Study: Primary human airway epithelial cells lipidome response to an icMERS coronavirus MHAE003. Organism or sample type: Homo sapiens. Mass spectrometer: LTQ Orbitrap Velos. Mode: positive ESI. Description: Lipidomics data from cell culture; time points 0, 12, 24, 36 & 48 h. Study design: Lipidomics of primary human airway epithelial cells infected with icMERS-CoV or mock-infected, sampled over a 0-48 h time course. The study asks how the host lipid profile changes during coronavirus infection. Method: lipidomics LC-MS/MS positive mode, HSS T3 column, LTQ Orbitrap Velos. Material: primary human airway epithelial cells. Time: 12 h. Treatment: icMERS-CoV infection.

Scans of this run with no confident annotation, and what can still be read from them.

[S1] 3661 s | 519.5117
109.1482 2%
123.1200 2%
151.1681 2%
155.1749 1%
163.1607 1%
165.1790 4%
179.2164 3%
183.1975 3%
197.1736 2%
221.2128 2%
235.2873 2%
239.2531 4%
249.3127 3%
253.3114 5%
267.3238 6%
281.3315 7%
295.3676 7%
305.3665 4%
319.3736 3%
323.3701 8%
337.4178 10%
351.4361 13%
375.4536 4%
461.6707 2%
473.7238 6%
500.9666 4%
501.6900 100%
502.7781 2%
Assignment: Tentative composition C35H67O2+. This scan alone may not settle the call. Much of the strong signal is not assigned to this ion.

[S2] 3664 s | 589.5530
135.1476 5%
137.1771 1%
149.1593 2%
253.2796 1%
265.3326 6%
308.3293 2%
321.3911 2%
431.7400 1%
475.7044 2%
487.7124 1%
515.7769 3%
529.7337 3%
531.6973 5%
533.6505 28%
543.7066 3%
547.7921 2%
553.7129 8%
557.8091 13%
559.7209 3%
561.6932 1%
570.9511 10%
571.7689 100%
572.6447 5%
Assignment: Reads as inorganic or metal-containing ion. Estimated probability 0.65.

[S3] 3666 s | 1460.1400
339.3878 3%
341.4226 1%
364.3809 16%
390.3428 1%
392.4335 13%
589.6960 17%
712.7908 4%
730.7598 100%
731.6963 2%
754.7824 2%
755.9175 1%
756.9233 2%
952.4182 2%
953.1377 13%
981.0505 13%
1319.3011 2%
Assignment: Composition C82H161N2O14P2+; not identified further. This ion alone may not settle the call. Much of the strong signal is not assigned to this ion.

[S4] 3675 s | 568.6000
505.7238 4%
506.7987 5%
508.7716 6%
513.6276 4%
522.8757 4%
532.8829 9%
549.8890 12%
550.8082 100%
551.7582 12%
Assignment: Reads as inorganic or metal-containing ion. Estimated probability 0.65.

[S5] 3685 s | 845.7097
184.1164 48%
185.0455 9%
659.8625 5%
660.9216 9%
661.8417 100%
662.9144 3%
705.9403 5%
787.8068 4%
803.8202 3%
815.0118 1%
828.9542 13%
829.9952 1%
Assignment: Tentative composition C48H98N2O7P+. Much of the strong signal is not assigned to this ion.

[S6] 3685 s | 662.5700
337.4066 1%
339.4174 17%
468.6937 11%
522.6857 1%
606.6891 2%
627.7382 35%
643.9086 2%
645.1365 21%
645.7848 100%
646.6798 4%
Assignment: Reads as inorganic or metal-containing ion. Estimated probability 0.65.

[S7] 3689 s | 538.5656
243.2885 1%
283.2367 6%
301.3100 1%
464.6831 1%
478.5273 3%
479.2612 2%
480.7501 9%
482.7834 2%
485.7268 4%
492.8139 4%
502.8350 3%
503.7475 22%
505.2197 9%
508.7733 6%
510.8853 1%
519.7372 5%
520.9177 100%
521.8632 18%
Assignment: Reads as inorganic or metal-containing ion. Estimated probability 0.65.

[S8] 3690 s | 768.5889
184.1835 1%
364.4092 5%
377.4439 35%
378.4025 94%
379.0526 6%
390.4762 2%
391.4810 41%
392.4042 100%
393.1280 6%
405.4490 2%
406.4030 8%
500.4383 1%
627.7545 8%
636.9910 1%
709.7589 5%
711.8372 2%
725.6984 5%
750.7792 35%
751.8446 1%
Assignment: Tentative composition C44H83NO7P+. Much of the strong signal is not assigned to this ion.

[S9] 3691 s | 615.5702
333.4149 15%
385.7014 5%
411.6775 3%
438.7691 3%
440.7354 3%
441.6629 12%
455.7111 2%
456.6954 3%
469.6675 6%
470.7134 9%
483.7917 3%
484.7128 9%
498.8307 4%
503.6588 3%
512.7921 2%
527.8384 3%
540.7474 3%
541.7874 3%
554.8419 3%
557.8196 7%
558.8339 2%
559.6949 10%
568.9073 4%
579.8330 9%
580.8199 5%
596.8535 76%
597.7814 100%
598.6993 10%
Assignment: Reads as inorganic or metal-containing ion. Estimated probability 0.65.

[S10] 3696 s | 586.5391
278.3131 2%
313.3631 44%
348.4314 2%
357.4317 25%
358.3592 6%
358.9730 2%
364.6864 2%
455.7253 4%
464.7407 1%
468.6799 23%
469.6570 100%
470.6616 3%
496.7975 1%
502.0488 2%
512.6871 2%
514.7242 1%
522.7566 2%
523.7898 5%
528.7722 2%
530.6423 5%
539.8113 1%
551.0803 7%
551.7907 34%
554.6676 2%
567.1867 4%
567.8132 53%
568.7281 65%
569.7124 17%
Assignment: Tentative composition C35H72NO5+. This scan alone may not settle the call. Much of the strong signal is not assigned to this ion.

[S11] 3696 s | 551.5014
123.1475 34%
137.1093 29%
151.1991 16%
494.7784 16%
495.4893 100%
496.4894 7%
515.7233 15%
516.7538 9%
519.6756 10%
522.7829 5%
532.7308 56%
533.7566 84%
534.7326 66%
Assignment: Tentative composition C35H67O4+. This scan alone may not settle the call.

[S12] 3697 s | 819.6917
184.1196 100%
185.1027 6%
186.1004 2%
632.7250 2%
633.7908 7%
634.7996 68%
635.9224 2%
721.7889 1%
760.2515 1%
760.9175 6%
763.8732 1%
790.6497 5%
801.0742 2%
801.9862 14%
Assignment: Tentative composition C46H96N2O7P+. This scan alone may not settle the call.

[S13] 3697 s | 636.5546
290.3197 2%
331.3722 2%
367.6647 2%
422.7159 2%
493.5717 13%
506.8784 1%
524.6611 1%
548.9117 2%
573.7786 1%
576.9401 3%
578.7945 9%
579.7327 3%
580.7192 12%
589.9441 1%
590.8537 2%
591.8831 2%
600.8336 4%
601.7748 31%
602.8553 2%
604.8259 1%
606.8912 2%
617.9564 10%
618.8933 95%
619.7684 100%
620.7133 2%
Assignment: Tentative composition C39H74NO5+. This scan alone may not settle the call.

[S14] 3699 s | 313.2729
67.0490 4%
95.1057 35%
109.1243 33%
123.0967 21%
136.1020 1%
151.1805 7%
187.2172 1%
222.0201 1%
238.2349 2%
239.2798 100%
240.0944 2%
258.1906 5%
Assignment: Composition C19H37O3+; not identified further. This scan alone may not settle the call. Much of the strong signal is not assigned to this ion.

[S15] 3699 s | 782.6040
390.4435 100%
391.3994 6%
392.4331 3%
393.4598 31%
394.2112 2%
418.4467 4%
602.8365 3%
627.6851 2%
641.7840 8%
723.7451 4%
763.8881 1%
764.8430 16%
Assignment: Tentative composition C45H85NO7P+. This scan alone may not settle the call. Much of the strong signal is not assigned to this ion.

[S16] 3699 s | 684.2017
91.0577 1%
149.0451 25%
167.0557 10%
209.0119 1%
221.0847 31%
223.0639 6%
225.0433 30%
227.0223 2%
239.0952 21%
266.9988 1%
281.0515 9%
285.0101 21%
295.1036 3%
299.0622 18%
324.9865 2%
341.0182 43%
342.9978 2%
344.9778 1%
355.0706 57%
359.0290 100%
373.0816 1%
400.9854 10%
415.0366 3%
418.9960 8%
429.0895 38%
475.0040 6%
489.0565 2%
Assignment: Reads as siloxane background ion. Estimated probability 0.95.

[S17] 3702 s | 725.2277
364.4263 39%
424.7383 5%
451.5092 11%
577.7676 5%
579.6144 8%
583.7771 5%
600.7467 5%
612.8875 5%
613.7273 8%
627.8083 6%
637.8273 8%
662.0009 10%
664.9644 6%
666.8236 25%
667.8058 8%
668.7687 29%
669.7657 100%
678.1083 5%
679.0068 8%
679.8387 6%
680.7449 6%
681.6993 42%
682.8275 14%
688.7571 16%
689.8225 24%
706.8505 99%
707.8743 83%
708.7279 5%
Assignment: Tentative composition C33H41O18+. Much of the strong signal is not assigned to this ion.

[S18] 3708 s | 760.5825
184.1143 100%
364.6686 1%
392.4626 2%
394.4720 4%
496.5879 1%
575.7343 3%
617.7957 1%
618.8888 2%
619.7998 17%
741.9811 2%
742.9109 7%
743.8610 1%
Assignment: Tentative composition C42H83NO8P+. This scan alone may not settle the call. Much of the strong signal is not assigned to this ion.

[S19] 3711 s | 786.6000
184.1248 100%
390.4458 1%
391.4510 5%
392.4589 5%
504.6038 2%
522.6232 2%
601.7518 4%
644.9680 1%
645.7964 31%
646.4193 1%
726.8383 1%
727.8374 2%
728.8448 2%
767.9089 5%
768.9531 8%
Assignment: Tentative composition C44H85NO8P+. Estimated probability 0.79.
